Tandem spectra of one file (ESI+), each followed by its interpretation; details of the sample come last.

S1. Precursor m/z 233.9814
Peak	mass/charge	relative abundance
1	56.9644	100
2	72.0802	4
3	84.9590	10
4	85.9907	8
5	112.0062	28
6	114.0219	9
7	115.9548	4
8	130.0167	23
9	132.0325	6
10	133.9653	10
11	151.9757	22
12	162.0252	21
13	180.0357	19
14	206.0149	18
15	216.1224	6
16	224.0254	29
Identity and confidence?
Likely inorganic or metal-containing ion. This scan alone may not settle the call. Confidence 0.78. tR 108 s.

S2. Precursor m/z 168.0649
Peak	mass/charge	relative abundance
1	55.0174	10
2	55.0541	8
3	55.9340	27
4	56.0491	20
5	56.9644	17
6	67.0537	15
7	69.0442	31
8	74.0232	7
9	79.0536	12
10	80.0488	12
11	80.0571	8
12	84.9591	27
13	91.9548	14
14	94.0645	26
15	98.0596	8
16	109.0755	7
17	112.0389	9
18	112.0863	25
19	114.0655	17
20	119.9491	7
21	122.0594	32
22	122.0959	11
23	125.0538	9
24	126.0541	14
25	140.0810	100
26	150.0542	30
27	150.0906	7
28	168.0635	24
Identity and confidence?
Best ion formula, uncertain: C8H10NO3+. Much of the strong signal is not assigned to this ion. tR 110 s.

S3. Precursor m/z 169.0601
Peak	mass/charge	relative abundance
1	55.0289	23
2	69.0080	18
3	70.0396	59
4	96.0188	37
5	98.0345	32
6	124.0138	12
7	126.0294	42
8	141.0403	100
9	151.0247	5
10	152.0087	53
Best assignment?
Composition C7H9N2O3+; not identified further. This scan alone may not settle the call. Confidence 0.97. tR 112 s.
Annotated peaks: 55.0289 C2H3N2+ | 69.0080 C2HN2O+ | 124.0138 C6H4O3+• | 126.0294 C6H6O3+• | 141.0403 C6H7NO3+•

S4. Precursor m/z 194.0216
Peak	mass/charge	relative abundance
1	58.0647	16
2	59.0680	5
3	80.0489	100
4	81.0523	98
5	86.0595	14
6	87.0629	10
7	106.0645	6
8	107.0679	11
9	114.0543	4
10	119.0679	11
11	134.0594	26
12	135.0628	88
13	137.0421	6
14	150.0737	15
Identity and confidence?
Small ions: 86.0595 C4H8NO+, 80.0489 C5H6N+, 58.0647 C3H8N+. tR 110 s.

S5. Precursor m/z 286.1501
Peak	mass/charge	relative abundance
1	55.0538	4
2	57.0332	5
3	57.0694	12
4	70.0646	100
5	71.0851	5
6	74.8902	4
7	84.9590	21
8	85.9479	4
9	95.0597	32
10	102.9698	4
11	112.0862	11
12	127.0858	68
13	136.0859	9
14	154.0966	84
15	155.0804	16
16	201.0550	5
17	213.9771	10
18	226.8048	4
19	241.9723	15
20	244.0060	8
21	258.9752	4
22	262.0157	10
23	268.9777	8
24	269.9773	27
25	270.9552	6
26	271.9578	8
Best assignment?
Likely formula C11H19N5O4 ([M+H]+, ion C11H20N5O4+). Confidence 0.86. tR 112 s.
Annotated peaks: 55.0538 C4H7+ | 57.0332 C3H5O+ | 57.0694 C4H9+ | 70.0646 C4H8N+ | 71.0851 C5H11+ | 95.0597 C5H7N2+ | 112.0862 C5H10N3+ | 127.0858 C6H11N2O+ | 136.0859 C7H10N3+ | 154.0966 C7H12N3O+ | 155.0804 C7H11N2O2+
Chance of each structure for C11H19N5O4 [M+H]+: 30% NCC(=O)N1CCCC1C(=O)NCC(=O)NCC(N)=O | 70% something else

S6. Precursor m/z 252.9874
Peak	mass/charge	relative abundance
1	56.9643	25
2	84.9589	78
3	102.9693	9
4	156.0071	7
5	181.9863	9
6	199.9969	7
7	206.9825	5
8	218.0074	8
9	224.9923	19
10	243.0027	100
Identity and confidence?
Reads as calcium adduct ion (CaC6H5N4O5+). Confidence 0.62. tR 113 s.

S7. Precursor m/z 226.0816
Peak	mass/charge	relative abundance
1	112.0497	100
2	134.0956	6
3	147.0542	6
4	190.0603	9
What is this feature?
Tentatively Ancitabine, N=c1ccn2c(n1)OC1C(O)C(CO)OC12 (C9H11N3O4, [M+H]+). Confidence 0.59. tR 109 s.
Annotated peaks: 112.0497 C4H6N3O+ | 147.0542 C8H7N2O+ | 190.0603 C9H8N3O2+
Chance of each structure for C9H11N3O4 [M+H]+: 59% Ancitabine, N=c1ccn2c(n1)OC1C(O)C(CO)OC12 | 8% 3'-deoxy-3',4'-didehydro-cytidine, Nc1ccn(C2OC(CO)=CC2O)c(=O)n1 | 8% N=c1ccn2c(n1)OCC1C(O)C(O)OC12 | 7% N=c1ccn2c(n1)OC1C(CO)C(O)OC12 | 18% something else

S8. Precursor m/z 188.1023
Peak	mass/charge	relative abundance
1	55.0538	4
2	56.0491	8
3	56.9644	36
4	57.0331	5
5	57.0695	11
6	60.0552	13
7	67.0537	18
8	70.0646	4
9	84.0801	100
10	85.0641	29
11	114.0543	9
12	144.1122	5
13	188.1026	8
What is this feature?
Likely formula C7H13N3O3 ([M+H]+, ion C7H14N3O3+). Confidence 0.83. tR 108 s.
Annotated peaks: 55.0538 C4H7+ | 56.0491 C3H6N+ | 57.0331 C3H5O+ | 57.0695 C4H9+ | 67.0537 C5H7+ | 70.0646 C4H8N+ | 84.0801 C5H10N+ | 85.0641 C5H9O+ | 114.0543 C5H8NO2+ | 144.1122 C6H14N3O+ | 188.1026 C7H14N3O3+ (precursor)
Chance of each structure for C7H13N3O3 [M+H]+: 37% 6-(diaminomethylideneamino)-2-oxohexanoic acid, NC(N)=NCCCCC(=O)C(=O)O | 10% 5-guanidino-3-methyl-2-oxopentanoic acid, CC(CCNC(=N)N)C(=O)C(=O)O | 53% something else

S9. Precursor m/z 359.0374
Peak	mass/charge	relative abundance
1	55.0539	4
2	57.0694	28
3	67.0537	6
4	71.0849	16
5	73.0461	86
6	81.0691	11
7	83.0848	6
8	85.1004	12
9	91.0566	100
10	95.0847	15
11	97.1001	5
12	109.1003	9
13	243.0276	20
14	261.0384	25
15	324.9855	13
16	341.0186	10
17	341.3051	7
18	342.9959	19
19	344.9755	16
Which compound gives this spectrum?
Small ions: 109.1003 C8H13+, 97.1001 C7H13+, 95.0847 C7H11+, 85.1004 C6H13+, 83.0848 C6H11+, 81.0691 C6H9+, 71.0849 C5H11+, 67.0537 C5H7+, 57.0694 C4H9+. tR 110 s.

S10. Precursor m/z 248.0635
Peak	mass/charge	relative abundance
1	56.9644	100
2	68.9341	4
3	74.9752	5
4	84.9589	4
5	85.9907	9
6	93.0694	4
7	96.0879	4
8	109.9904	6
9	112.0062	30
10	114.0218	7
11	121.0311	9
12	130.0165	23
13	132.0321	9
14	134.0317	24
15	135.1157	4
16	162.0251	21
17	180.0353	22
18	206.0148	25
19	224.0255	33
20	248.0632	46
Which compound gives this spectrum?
Composition C9H11N3NaO4+; not identified further. This ion alone may not settle the call. Much of the strong signal is not assigned to this ion. tR 109 s.

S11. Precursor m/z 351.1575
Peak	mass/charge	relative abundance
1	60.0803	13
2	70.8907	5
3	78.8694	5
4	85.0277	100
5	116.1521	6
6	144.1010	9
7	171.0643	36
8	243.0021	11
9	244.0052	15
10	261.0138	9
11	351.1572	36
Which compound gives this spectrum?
Best ion formula, uncertain: C14H27N2O6S+. Confidence 0.63. tR 111 s.
Annotated peaks: 60.0803 C3H10N+ | 85.0277 C4H5O2+ | 144.1010 C7H14NO2+ | 171.0643 C8H11O4+ | 351.1572 C14H27N2O6S+ (precursor)
Chance of each structure for C14H26N2O6S [M+H]+: 12% CC(CC(=O)OC(CC(=O)[O-])C[N+](C)(C)C)SCC(N)C(=O)O (in silico) | 88% something else

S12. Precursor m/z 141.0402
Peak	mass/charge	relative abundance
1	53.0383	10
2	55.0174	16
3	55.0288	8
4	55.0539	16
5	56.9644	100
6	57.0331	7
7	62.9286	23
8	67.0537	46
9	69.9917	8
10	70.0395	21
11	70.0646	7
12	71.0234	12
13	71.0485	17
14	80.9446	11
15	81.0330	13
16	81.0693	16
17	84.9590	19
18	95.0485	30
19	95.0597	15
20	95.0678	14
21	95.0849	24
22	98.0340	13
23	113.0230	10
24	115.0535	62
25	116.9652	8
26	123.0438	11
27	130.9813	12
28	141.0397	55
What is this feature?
Best ion formula, uncertain: C4H5N4O2+. Possibly formed in the source. Much of the strong signal is not assigned to this ion. tR 113 s.

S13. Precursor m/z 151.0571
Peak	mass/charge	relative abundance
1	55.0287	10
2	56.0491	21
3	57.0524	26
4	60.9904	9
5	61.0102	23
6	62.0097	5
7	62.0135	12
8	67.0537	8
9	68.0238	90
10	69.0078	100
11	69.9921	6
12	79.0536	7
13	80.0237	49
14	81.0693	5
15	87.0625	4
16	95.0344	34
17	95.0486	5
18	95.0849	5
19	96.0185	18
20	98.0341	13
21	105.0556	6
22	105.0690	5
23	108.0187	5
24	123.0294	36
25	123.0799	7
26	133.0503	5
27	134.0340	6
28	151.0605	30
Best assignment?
Small ions: 98.0341 C3H4N3O+, 79.0536 C6H7+, 69.0078 C2HN2O+, 68.0238 C2H2N3+, 67.0537 C5H7+, 56.0491 C3H6N+, 55.0287 C2H3N2+. tR 111 s.

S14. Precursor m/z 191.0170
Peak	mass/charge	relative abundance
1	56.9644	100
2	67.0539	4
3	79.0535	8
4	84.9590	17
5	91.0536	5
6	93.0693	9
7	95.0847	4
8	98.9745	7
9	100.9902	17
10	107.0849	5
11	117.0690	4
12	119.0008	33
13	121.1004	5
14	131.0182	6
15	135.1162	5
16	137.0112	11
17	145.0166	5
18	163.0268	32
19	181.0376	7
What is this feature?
Composition C5H4N4NaO3+; not identified further. This ion alone may not settle the call. Much of the strong signal is not assigned to this ion. tR 113 s.

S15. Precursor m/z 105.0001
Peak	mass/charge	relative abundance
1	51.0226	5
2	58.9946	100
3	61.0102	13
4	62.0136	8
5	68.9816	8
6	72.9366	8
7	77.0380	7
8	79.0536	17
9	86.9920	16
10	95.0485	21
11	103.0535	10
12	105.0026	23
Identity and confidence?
Likely formula C3H4O2S ([M+H]+, ion C3H5O2S+). Confidence 0.77. tR 111 s.
Annotated peaks: 58.9946 C2H3S+ | 61.0102 C2H5S+

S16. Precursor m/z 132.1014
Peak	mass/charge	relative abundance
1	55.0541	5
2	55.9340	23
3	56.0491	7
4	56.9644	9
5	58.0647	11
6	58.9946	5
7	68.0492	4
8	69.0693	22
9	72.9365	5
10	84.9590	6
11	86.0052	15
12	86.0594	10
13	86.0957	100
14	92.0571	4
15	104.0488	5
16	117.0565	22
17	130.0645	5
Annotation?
Tentatively Isoleucine, CCC(C)C(N)C(=O)O or a related isomer (C6H13NO2, [M+H]+). Class: Carboxylic acids and derivatives. Confidence 0.52. tR 113 s.
Annotated peaks: 55.0541 C4H7+ | 56.0491 C3H6N+ | 58.0647 C3H8N+ | 68.0492 C4H6N+ | 69.0693 C5H9+ | 86.0594 C4H8NO+ | 86.0957 C5H12N+
Chance of each structure for C6H13NO2 [M+H]+: 52% Isoleucine, CCC(C)C(N)C(=O)O | 5% Leucine, CC(C)CC(N)C(=O)O | 43% something else

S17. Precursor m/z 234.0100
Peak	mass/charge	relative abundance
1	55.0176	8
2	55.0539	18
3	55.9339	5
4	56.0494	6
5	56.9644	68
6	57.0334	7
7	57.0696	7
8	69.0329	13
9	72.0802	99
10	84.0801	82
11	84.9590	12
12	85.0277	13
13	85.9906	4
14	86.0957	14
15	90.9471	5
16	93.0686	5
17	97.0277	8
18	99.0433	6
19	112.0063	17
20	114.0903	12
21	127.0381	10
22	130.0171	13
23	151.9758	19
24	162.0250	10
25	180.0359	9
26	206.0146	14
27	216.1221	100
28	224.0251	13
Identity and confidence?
Reads as calcium adduct ion (CaC6H12NO4S+). This scan alone may not settle the call. Confidence 0.80. tR 110 s.

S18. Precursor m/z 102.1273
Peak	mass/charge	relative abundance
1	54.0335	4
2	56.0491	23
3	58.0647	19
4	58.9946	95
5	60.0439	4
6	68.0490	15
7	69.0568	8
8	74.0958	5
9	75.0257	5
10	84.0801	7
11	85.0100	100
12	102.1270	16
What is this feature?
Likely formula C6H15N ([M+H]+, ion C6H16N+). Much of the strong signal is not assigned to this ion. tR 112 s.

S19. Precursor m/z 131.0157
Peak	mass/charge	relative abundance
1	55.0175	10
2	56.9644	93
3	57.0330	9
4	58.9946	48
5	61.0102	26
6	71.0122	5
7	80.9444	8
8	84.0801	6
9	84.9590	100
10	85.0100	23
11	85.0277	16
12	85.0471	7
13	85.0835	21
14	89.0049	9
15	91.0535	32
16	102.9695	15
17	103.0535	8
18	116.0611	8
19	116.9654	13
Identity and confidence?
Best ion formula, uncertain: C5H7O2S+. Much of the strong signal is not assigned to this ion. tR 112 s.

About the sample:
Organism: Homo sapiens
MS platform: Orbitrap Fusion Lumos
Study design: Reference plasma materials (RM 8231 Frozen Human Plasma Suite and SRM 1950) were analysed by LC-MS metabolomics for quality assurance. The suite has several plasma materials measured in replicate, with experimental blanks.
Material: plasma (NIST RM 8231 suite)
Extract: cold ethanol protein precipitation
Method: C18 HSS T3, positive mode
Group: suite 2 material C
Dataset: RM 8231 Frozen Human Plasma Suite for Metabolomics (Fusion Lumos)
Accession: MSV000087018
